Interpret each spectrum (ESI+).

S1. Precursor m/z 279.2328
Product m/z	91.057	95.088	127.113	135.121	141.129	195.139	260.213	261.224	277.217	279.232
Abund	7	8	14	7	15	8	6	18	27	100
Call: Tentative composition C18H31O2+. Retention 5.3 min.

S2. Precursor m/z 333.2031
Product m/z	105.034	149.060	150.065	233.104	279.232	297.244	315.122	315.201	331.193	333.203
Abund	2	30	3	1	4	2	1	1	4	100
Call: Tentative composition C20H29O4+. This scan alone may not settle the call. Estimated probability 0.75. Retention 5.5 min.
Peaks:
  333.203 precursor
  149.060 C9H9O2+
  105.034 C7H5O+

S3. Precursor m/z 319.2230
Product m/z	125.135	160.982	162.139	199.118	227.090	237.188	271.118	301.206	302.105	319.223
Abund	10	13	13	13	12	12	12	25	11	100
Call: Tentative composition C18H32NaO3+. Another ion of the same compound would help confirm this. Some main peaks are unassigned, so the spectrum may be mixed. Retention 5.7 min.

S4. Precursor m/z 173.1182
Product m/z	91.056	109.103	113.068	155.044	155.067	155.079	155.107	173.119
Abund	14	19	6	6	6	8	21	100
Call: Tentative composition C9H17O3+. This scan alone may not settle the call. Estimated probability 0.77. Retention 5.3 min.
Peaks:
  173.119 precursor
  155.107 C9H15O2+ (H2O lost)
  109.103 C8H13+ (CH2O2 + H2O lost)
  91.056 C7H7+ (C2H10O3 lost)

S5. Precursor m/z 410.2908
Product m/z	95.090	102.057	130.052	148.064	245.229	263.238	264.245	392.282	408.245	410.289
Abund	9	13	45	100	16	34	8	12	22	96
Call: Composition C23H40NO5+; not identified further. This scan alone may not settle the call. Some main peaks are unassigned, so the spectrum may be mixed. Retention 5.4 min.

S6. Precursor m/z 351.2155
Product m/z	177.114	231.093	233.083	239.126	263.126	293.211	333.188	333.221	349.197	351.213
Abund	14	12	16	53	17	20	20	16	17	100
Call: Tentative composition C20H31O5+. Retention 5.6 min.

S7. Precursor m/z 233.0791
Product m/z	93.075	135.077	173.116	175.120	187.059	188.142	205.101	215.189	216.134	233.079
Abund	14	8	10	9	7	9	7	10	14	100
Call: Tentative composition C11H14NaO4+. Another ion of the same compound would help confirm this. Retention 5.3 min.

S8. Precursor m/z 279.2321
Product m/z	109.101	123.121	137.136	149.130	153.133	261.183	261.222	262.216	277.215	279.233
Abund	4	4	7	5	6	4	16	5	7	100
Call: Tentative composition C18H31O2+. Retention 5.2 min.

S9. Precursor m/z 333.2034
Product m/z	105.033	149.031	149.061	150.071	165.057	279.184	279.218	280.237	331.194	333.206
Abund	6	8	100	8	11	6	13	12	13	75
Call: Tentative composition C20H29O4+. This scan alone may not settle the call. Estimated probability 0.76. Retention 5.6 min.
Peaks:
  333.206 precursor
  149.061 C9H9O2+
  105.033 C7H5O+

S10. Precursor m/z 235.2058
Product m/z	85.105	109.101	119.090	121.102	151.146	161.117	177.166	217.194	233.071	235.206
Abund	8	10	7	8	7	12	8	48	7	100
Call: Tentative composition C16H27O+. Retention 5.5 min.

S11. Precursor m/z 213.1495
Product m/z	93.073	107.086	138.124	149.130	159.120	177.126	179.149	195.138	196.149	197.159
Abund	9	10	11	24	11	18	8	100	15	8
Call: Tentative composition C12H21O3+. Estimated probability 0.85. Retention 5.2 min.
Peaks:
  195.138 C12H19O2+ (H2O lost)
  177.126 C12H17O+ (2 H2O lost)
  107.086 C8H11+

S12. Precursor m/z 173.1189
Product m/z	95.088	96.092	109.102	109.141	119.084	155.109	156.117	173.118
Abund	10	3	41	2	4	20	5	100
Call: Likely formula C9H16O3 ([M+H]+, ion C9H17O3+). This scan alone may not settle the call. Estimated probability 0.74. Retention 5.4 min.
Peaks:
  173.118 precursor
  119.084 C9H11+ (3 H2O lost)
  109.102 C8H13+ (CH2O2 + H2O lost)

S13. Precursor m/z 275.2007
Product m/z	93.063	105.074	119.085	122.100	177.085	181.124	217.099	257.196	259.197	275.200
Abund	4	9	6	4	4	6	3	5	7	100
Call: Tentative composition C18H27O2+. This scan alone may not settle the call. Retention 5.6 min.

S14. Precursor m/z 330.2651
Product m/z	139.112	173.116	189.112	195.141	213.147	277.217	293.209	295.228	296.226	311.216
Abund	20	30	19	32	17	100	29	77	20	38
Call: Tentative composition C18H36NO4+. Estimated probability 0.78. Retention 5.3 min.
Peaks:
  295.228 C18H31O3+ (H2O + NH3 lost)
  277.217 C18H29O2+ (2 H2O + NH3 lost)
  213.147 C12H21O3+
  189.112 C9H17O4+
  173.116 C9H17O3+
  139.112 C9H15O+

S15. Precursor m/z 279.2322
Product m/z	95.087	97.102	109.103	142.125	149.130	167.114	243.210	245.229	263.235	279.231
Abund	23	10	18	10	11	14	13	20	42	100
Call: Tentative composition C18H31O2+. Retention 5.7 min.

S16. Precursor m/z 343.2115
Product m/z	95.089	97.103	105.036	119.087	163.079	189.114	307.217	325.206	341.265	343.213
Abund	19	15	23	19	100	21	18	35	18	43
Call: Small ions: 97.103 C7H13+. Formula: undetermined. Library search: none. Retention 5.3 min.

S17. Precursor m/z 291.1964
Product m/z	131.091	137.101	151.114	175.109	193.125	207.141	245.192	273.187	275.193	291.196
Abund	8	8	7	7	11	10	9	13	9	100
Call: Tentative composition C18H27O3+. Retention 5.4 min.

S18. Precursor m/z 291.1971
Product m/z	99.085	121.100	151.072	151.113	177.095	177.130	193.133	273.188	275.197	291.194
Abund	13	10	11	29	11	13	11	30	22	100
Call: Tentative composition C18H27O3+. This scan alone may not settle the call. Retention 5.4 min.

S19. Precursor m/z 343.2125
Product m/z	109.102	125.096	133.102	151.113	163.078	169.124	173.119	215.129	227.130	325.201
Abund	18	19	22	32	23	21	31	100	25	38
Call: Neutral losses: H2O to 325.201. Ranked ion formulas (unconfirmed): C18H31O6+ 0.83. Assuming C18H31O6+: fragments: 325.201 C18H29O5+, 227.130 C12H19O4+, 215.129 C11H19O4+, 173.119 C9H17O3+, 169.124 C10H17O2+, 151.113 C10H15O+, 133.102 C10H13+, 125.096 C8H13O+, 109.102 C8H13+. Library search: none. Retention 5.4 min.

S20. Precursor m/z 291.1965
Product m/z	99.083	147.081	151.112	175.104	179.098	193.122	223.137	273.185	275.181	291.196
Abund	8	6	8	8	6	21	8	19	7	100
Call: Tentative composition C18H27O3+. Retention 5.4 min.

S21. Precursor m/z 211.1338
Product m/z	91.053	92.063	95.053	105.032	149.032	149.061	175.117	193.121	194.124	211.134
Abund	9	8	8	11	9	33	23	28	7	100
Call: Tentative composition C12H19O3+. Retention 5.5 min.

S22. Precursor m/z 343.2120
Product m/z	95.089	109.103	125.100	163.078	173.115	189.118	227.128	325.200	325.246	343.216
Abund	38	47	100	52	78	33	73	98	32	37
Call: Tentative composition C18H31O6+. Some main peaks are unassigned, so the spectrum may be mixed. Retention 5.4 min.

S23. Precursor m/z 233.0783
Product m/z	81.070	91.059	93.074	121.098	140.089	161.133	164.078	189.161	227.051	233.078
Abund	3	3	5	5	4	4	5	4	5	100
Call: Tentative composition C11H14NaO4+. Another ion of the same compound would help confirm this. Retention 5.2 min.

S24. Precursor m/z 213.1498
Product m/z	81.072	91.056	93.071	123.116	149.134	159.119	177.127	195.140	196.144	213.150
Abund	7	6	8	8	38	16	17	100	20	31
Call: Likely formula C12H20O3 ([M+H]+, ion C12H21O3+). This scan alone may not settle the call. Estimated probability 0.72. Retention 5.4 min.
Peaks:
  213.150 precursor
  195.140 C12H19O2+ (H2O lost)
  177.127 C12H17O+ (2 H2O lost)
  123.116 C9H15+ (C3H6O3 lost)
  93.071 C7H9+
  91.056 C7H7+

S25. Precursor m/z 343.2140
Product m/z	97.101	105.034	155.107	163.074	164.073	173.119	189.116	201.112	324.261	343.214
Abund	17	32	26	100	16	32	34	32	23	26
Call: Small ions: 97.101 C7H13+. Formula: undetermined. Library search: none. Retention 5.2 min.

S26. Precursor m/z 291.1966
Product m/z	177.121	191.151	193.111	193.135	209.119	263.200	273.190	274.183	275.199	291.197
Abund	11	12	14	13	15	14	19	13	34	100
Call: Composition C18H27O3+; not identified further. This scan alone may not settle the call. Retention 5.3 min.

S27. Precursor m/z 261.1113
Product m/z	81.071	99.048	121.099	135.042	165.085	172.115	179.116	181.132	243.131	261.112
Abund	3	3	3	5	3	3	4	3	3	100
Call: Composition C13H18NaO4+; not identified further. Another ion of the same compound would help confirm this. Retention 5.2 min.

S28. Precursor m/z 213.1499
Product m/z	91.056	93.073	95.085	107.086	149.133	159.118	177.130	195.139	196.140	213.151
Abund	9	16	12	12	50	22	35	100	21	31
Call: Likely formula C12H20O3 ([M+H]+, ion C12H21O3+). Estimated probability 0.81. Retention 5.4 min.
Structure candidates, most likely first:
  Dodecanedioic acid, O=C(O)CCCCCCCCCCC(=O)O as [M+H-H2O]+, p=0.17
  oxacyclotridecane-2,9-dione, O=C1CCCCCCC(=O)OCCCC1 as [M+H]+, p=0.05
  other, p=0.78
Peaks:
  213.151 precursor
  195.139 C12H19O2+ (H2O lost)
  159.118 C12H15+ (3 H2O lost)
  149.133 C11H17+ (CH2O2 + H2O lost)
  107.086 C8H11+
  95.085 C7H11+

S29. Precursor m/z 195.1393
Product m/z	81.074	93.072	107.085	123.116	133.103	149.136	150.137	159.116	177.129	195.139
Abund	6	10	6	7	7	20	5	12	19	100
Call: Composition C12H19O2+; not identified further. This scan alone may not settle the call. Retention 5.3 min.

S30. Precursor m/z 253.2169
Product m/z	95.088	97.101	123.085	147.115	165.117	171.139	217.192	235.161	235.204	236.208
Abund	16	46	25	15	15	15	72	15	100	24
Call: Tentative composition C16H29O2+. Retention 5.4 min.

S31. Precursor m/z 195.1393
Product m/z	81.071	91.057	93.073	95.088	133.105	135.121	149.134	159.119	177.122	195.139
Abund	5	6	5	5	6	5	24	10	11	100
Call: Composition C12H19O2+; not identified further. This scan alone may not settle the call. Retention 5.3 min.

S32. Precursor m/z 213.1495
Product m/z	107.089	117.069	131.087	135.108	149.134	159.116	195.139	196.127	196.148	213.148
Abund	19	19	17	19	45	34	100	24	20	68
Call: Tentative composition C12H21O3+. Estimated probability 0.66. Retention 5.3 min.
Peaks:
  213.148 precursor
  195.139 C12H19O2+ (H2O lost)
  159.116 C12H15+ (3 H2O lost)
  149.134 C11H17+ (CH2O2 + H2O lost)
  131.087 C10H11+ (C2H10O3 lost)
  117.069 C9H9+ (C3H12O3 lost)

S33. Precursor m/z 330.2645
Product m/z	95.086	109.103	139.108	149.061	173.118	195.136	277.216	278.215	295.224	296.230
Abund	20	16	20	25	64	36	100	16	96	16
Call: Likely formula C18H32O4 ([M+NH4]+, ion C18H36NO4+). Estimated probability 0.76. Retention 5.4 min.
Peaks:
  295.224 C18H31O3+ (H2O + NH3 lost)
  277.216 C18H29O2+ (2 H2O + NH3 lost)
  173.118 C9H17O3+
  149.061 C9H9O2+
  95.086 C7H11+

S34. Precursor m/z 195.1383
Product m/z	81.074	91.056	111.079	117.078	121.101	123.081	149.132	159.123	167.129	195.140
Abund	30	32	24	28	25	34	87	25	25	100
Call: Likely formula C12H18O2 ([M+H]+, ion C12H19O2+). Retention 5.2 min.

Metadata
Organism: Homo sapiens
Mass spectrometer: maXis
Sample: treatment: decomposition of donor body outdoors; material: skin swab; method: reverse phase C18, positive ESI, maXis II; clinical group: deceased; extract: 80% methanol
Dataset: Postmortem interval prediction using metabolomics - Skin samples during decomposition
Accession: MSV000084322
